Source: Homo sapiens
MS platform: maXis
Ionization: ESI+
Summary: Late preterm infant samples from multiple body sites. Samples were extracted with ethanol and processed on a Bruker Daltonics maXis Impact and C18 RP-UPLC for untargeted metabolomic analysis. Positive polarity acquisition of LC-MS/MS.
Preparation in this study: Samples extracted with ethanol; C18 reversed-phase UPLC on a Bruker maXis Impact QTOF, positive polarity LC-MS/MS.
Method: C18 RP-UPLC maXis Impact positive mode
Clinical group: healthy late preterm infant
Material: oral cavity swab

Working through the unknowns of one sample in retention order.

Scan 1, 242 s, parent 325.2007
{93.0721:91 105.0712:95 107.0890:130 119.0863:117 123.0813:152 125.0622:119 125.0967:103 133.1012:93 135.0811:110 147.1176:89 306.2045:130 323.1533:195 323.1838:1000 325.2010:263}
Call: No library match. Formula candidates: C18H29O5+ (62% of fragment height). Under C18H29O5+: fragment formulas: 147.1176 C11H15+, 135.0811 C9H11O+, 133.1012 C10H13+, 125.0967 C8H13O+, 123.0813 C8H11O+, 119.0863 C9H11+, 105.0712 C8H9+.

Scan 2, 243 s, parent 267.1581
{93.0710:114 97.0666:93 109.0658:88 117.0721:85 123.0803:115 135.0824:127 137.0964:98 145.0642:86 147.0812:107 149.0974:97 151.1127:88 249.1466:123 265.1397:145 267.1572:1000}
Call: Composition C15H23O4+; not identified further. This scan alone may not settle the call. (p = 0.94).
Assigned peaks: m/z 93.0710 C7H9+; m/z 97.0666 C6H9O+; m/z 109.0658 C7H9O+; m/z 123.0803 C8H11O+; m/z 137.0964 C9H13O+; m/z 145.0642 C10H9O+; m/z 147.0812 C10H11O+; m/z 149.0974 C10H13O+; m/z 151.1127 C10H15O+; m/z 249.1466 C15H21O3+ loss of H2O; m/z 267.1572 C15H23O4+ precursor

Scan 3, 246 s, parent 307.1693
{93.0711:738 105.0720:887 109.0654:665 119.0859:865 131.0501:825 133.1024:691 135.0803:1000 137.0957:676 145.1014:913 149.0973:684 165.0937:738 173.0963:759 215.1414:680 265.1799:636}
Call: Composition C21H23O2+; not identified further. This scan alone may not settle the call. (p = 0.95).
Assigned peaks: m/z 93.0711 C7H9+; m/z 109.0654 C7H9O+; m/z 119.0859 C9H11+; m/z 131.0501 C9H7O+; m/z 133.1024 C10H13+; m/z 135.0803 C9H11O+; m/z 137.0957 C9H13O+; m/z 145.1014 C11H13+; m/z 149.0973 C10H13O+; m/z 173.0963 C12H13O+; m/z 215.1414 C15H19O+ loss of C6H4O

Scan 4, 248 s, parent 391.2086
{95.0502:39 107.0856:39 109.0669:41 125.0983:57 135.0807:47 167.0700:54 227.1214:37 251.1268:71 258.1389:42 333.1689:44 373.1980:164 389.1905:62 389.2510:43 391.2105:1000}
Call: Ion formula probably C20H32NaO6+. (p = 0.80).
Assigned peaks: m/z 95.0502 C6H7O+; m/z 107.0856 C8H11+; m/z 135.0807 C9H11O+; m/z 167.0700 C9H11O3+; m/z 373.1980 C20H30NaO5+ loss of H2O; m/z 391.2105 C20H32NaO6+ precursor

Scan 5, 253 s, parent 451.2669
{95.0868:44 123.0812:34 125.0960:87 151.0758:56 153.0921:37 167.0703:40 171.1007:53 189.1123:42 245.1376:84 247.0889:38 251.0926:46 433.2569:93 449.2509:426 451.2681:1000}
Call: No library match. Formula candidates: C25H39O7+ (88% of fragment height). Under C25H39O7+: fragments: 433.2569 C25H37O6+, 251.0926 C13H15O5+, 245.1376 C12H21O5+, 189.1123 C9H17O4+, 171.1007 C9H15O3+, 167.0703 C9H11O3+, 153.0921 C9H13O2+, 151.0758 C9H11O2+, 125.0960 C8H13O+, 123.0812 C8H11O+, 95.0868 C7H11+. Mass differences fit H2O to 433.2569.

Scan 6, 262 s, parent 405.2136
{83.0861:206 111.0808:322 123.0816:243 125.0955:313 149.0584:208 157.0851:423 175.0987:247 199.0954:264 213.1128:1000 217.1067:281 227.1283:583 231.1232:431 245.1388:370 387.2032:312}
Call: Ion formula probably C19H33O9+.
Assigned peaks: m/z 83.0861 C6H11+; m/z 111.0808 C7H11O+; m/z 123.0816 C8H11O+; m/z 125.0955 C8H13O+; m/z 149.0584 C9H9O2+; m/z 157.0851 C8H13O3+; m/z 199.0954 C10H15O4+; m/z 213.1128 C11H17O4+; m/z 217.1067 C10H17O5+; m/z 227.1283 C12H19O4+; m/z 231.1232 C11H19O5+; m/z 245.1388 C12H21O5+; m/z 387.2032 C19H31O8+ loss of H2O

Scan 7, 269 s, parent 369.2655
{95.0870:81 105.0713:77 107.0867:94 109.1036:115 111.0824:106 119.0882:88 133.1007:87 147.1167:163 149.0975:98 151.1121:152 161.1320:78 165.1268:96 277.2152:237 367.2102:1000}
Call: Ion C21H37O5+, likely [M+H]+ of C21H36O5; structure open. Much of the strong signal is not assigned to this ion.

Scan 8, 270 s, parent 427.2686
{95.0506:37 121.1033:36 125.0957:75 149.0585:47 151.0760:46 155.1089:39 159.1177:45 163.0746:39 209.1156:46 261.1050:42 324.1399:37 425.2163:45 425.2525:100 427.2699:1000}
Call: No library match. No formula scored well. Small ions: 159.1177 C12H15+, 95.0506 C6H7O+.

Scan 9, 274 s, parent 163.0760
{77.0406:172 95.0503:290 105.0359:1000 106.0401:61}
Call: Composition C10H11O2+; not identified further. Much of the strong signal is not assigned to this ion.

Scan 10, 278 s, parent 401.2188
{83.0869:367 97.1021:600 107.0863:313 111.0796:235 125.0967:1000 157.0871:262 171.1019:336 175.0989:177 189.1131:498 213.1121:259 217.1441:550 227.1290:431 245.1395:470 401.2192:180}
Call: Ion formula probably C20H33O8+. (p = 0.78).
Assigned peaks: m/z 83.0869 C6H11+; m/z 97.1021 C7H13+; m/z 107.0863 C8H11+; m/z 111.0796 C7H11O+; m/z 125.0967 C8H13O+; m/z 157.0871 C8H13O3+; m/z 171.1019 C9H15O3+; m/z 189.1131 C9H17O4+; m/z 213.1121 C11H17O4+; m/z 217.1441 C11H21O4+; m/z 227.1290 C12H19O4+; m/z 245.1395 C12H21O5+; m/z 401.2192 C20H33O8+ precursor

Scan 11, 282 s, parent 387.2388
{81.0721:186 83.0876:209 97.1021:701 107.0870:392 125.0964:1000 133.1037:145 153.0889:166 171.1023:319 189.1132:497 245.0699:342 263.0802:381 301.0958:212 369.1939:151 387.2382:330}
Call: Ion formula probably C20H35O7+. This ion alone may not settle the call. (p = 0.62).
Assigned peaks: m/z 97.1021 C7H13+; m/z 107.0870 C8H11+; m/z 125.0964 C8H13O+; m/z 171.1023 C9H15O3+; m/z 189.1132 C9H17O4+; m/z 387.2382 C20H35O7+ precursor

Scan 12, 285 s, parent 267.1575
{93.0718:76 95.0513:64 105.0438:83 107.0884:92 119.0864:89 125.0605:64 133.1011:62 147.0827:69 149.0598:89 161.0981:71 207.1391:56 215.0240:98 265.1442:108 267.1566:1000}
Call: Composition C15H23O4+; not identified further.

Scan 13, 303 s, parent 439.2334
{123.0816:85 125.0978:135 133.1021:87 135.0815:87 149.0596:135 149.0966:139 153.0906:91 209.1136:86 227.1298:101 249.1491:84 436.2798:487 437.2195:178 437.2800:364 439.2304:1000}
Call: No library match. No formula scored well. Small ions: 133.1021 C10H13+, 125.0978 C8H13O+.

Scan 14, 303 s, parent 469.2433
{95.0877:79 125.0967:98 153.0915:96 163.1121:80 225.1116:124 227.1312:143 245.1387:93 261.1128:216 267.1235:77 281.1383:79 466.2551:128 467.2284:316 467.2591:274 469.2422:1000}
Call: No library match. No formula scored well.

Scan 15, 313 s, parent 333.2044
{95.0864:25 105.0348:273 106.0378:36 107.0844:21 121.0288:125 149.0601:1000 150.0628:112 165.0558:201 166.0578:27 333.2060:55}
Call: Ion formula probably C20H29O4+. This scan alone may not settle the call. (p = 0.74).
Assigned peaks: m/z 105.0348 C7H5O+; m/z 121.0288 C7H5O2+; m/z 149.0601 C9H9O2+; m/z 165.0558 C9H9O3+; m/z 333.2060 C20H29O4+ precursor

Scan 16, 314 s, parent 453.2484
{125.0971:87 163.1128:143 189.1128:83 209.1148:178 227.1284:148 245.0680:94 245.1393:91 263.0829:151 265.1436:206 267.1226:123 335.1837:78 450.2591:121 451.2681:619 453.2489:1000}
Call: Ion formula probably C24H37O8+. This ion alone may not settle the call. (p = 0.59).
Assigned peaks: m/z 125.0971 C8H13O+; m/z 163.1128 C11H15O+; m/z 189.1128 C9H17O4+; m/z 227.1284 C12H19O4+; m/z 245.0680 C10H13O7+; m/z 245.1393 C12H21O5+; m/z 265.1436 C15H21O4+; m/z 267.1226 C14H19O5+; m/z 335.1837 C19H27O5+; m/z 453.2489 C24H37O8+ precursor

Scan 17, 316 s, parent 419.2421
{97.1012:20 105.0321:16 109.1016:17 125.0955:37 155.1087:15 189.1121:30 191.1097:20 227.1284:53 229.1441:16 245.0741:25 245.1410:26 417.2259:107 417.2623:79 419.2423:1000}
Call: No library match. No formula scored well. Small ions: 109.1016 C8H13+, 97.1012 C7H13+.

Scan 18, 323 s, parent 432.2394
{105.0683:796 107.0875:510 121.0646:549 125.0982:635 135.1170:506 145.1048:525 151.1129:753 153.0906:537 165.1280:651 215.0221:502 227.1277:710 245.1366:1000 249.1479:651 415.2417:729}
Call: Composition C24H34NO6+; not identified further. This scan alone may not settle the call. (p = 0.96).
Assigned peaks: m/z 121.0646 C8H9O+; m/z 135.1170 C10H15+; m/z 151.1129 C10H15O+; m/z 153.0906 C9H13O2+; m/z 165.1280 C11H17O+; m/z 227.1277 C12H19O4+; m/z 245.1366 C12H21O5+; m/z 249.1479 C15H21O3+

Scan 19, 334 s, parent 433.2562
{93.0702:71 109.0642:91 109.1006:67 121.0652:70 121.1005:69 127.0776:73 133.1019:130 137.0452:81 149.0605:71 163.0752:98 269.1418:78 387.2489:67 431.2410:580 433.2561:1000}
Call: Ion formula probably C25H37O6+.

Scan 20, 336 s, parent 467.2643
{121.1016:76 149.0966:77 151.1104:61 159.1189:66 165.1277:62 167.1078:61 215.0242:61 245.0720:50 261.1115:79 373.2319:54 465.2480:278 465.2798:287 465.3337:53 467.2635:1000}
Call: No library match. No formula scored well. Small ions: 121.1016 C9H13+.

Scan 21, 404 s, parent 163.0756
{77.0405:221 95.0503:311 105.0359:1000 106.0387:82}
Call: Composition C10H11O2+; not identified further. Much of the strong signal is not assigned to this ion.

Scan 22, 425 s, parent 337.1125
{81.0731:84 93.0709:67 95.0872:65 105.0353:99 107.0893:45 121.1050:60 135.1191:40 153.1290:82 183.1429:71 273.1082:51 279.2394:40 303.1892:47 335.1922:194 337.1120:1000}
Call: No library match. No formula scored well. Small ions: 153.1290 C10H17O+, 95.0872 C7H11+, 93.0709 C7H9+.

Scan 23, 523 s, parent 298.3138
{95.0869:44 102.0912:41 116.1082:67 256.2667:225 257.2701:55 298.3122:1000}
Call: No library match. No formula scored well. Mass differences fit C3H6 to 256.2667. Small ions: 95.0869 C7H11+.

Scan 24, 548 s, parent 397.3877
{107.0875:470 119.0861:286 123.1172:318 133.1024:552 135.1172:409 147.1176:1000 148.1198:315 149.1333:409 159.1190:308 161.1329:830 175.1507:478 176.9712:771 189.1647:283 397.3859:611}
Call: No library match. No formula scored well. Small ions: 161.1329 C12H17+, 149.1333 C11H17+, 147.1176 C11H15+, 135.1172 C10H15+, 123.1172 C9H15+, 119.0861 C9H11+.

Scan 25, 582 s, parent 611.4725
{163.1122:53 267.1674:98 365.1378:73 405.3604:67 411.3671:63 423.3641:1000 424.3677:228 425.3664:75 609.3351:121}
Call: Ion C39H63O5+, likely [M+H]+ of C39H62O5; structure open. (p = 0.88).
Assigned peaks: m/z 163.1122 C11H15O+; m/z 405.3604 C23H49O5+; m/z 411.3671 C29H47O+; m/z 423.3641 C30H47O+

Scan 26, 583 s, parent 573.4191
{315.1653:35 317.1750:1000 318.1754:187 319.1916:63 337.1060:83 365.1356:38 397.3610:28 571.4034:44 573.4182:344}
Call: Ion C33H58NaO6+, likely [M+Na]+ of C33H58O6; structure open. (p = 0.79).
Assigned peaks: m/z 317.1750 C17H26NaO4+; m/z 573.4182 C33H58NaO6+ precursor

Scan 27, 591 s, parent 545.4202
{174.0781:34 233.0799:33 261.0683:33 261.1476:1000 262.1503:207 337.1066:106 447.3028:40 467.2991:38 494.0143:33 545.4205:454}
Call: Ion C32H58NaO5+, likely [M+Na]+ of C32H58O5; structure open. (p = 0.87).
Possible structures for C32H58O5 [M+Na]+ (probability): CCCCCCCCCCCCCCCCCC(=O)OC1CCC(C)C23OC(C)C(CC(O)C12C)C3O (in silico), p=4%; CCCCCCCCCCCCCCCCCC(=O)OC1CCC(O)C2CC(=O)OC(C)CCCCC12 (in silico), p=3%; CCCCCCCCCCCCCCCCCOC1OC2OC3(C)CCC4C(C)CCC(C1C)C24OO3 (in silico), p=3%; something else, p=90%
